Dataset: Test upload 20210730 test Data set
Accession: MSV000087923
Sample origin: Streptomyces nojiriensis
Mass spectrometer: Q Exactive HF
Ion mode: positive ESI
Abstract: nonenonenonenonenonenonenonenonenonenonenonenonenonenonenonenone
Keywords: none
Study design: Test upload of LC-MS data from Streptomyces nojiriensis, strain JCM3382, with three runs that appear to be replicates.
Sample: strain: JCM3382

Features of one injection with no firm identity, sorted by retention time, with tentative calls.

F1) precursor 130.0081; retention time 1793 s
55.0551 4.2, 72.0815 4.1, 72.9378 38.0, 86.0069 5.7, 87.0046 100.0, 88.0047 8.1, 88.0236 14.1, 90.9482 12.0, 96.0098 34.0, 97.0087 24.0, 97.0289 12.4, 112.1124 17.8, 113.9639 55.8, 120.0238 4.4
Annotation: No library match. No confident formula. By mass alone: 97.0289 C5H5O2+.

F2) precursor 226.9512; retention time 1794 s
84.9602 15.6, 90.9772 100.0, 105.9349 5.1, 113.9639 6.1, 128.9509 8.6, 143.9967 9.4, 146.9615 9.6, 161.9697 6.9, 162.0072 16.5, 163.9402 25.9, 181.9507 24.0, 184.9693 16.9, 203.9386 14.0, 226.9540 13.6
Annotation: Likely inorganic or metal-containing ion.

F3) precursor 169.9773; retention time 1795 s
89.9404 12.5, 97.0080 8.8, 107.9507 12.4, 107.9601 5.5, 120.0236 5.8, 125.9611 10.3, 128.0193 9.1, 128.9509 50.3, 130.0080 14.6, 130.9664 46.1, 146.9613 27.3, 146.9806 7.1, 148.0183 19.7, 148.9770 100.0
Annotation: Likely inorganic or metal-containing ion.

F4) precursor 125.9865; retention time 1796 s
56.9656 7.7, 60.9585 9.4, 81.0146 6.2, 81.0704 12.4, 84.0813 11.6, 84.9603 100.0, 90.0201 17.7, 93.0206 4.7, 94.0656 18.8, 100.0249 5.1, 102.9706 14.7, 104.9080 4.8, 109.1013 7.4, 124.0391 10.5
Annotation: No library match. No confident formula.

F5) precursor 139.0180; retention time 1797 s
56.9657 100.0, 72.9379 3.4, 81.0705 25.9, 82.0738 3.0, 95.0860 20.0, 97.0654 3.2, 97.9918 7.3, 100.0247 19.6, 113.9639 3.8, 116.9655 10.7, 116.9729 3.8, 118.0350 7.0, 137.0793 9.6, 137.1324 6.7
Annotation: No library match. No confident formula.

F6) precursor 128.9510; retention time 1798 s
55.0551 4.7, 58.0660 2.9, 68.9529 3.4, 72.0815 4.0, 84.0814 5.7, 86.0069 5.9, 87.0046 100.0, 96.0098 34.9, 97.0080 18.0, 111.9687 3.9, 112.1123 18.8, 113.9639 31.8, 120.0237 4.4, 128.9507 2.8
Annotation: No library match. No confident formula.

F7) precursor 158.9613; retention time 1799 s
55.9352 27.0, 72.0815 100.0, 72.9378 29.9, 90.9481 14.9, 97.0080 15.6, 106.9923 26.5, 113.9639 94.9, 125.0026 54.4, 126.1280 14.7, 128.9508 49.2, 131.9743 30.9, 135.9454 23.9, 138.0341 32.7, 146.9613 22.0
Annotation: Likely inorganic or metal-containing ion.

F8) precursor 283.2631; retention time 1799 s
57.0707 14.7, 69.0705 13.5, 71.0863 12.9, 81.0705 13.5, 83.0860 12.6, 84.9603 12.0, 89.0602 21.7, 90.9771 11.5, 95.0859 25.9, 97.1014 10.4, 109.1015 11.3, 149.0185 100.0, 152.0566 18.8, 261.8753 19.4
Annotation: Ion formula probably C18H35O2+. Much of the strong signal is not assigned to this ion.

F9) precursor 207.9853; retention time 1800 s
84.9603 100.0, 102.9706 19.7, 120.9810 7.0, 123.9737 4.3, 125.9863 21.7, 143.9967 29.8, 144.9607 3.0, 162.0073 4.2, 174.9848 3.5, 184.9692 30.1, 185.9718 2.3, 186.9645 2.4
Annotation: Likely inorganic or metal-containing ion.

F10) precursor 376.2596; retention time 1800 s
57.0707 4.3 = C4H9+, 90.9773 5.9, 158.9190 1.3, 209.1285 3.4 = C11H17N2O2+ loss of C10H17NO, 218.1273 1.3, 258.8927 1.9, 292.2014 4.5, 293.1856 8.0 = C16H25N2O3+ loss of C5H9N, 294.1911 1.4, 302.1866 12.0 = C17H24N3O2+ loss of C4H10O, 303.1872 1.9, 358.2482 2.7, 370.0297 1.2, 376.2593 100.0 = C21H34N3O3+ precursor
Annotation: Tentatively CC(C)(C)C(=O)Nc1cc(NC(=O)C(C)(C)C)cc(NC(=O)C(C)(C)C)c1 or a related isomer (C21H33N3O3, [M+H]+).
Chance of each structure for C21H33N3O3 [M+H]+: CC(C)(C)C(=O)Nc1cc(NC(=O)C(C)(C)C)cc(NC(=O)C(C)(C)C)c1, p=0.43 | not listed, p=0.57
